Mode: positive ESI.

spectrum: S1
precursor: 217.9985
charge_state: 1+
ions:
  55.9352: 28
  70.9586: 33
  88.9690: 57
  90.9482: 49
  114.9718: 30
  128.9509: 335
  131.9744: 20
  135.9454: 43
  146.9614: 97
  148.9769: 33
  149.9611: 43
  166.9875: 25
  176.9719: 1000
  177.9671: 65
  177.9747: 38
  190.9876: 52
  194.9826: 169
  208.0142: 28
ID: Reads as inorganic or metal-containing ion. Elutes at 8.7 min.

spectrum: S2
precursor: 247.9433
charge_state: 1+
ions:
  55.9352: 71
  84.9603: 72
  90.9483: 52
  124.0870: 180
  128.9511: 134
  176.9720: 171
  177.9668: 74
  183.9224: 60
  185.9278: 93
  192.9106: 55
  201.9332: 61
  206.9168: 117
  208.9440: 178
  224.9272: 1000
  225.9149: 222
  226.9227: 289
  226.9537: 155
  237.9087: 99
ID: Reads as inorganic or metal-containing ion. Elutes at 8.7 min.

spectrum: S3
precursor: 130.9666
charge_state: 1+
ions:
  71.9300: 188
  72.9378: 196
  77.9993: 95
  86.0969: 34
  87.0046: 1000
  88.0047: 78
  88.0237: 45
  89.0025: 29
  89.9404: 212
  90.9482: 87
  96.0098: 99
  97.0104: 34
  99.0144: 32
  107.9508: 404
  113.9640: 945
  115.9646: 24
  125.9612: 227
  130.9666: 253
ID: Likely iron adduct ion: FeC2H5NO2+. Elutes at 8.7 min.

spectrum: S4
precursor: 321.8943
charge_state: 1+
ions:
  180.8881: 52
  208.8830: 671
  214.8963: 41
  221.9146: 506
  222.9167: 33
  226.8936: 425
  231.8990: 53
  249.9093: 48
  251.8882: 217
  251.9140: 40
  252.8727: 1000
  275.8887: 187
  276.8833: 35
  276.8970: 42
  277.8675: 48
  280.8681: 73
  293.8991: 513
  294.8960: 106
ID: Reads as inorganic or metal-containing ion. Elutes at 8.7 min.

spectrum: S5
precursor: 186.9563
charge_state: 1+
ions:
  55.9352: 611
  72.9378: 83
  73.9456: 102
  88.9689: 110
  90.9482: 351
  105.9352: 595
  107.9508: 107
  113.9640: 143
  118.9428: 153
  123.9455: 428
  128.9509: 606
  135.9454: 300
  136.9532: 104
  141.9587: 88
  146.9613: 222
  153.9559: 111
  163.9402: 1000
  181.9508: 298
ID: Reads as inorganic or metal-containing ion. Elutes at 8.7 min.

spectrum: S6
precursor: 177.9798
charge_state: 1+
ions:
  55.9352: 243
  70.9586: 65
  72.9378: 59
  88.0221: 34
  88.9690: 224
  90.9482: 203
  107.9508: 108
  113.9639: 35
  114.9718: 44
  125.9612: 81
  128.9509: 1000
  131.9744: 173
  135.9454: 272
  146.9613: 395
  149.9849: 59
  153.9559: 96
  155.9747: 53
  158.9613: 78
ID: Reads as inorganic or metal-containing ion. Elutes at 8.7 min.

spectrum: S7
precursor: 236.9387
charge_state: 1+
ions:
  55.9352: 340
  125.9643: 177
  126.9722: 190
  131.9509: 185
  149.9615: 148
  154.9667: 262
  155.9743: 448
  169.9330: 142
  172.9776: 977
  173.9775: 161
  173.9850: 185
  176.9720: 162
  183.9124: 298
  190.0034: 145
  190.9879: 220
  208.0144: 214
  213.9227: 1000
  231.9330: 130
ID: Reads as inorganic or metal-containing ion. Elutes at 8.6 min.

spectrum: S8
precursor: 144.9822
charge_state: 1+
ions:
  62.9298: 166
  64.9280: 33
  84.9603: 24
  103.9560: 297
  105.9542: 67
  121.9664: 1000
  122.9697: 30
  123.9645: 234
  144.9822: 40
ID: Reads as inorganic or metal-containing ion. Elutes at 8.6 min.

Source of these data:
MS platform: Q Exactive
Study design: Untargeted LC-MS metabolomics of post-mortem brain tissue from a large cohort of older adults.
Sample: run type: blank
Data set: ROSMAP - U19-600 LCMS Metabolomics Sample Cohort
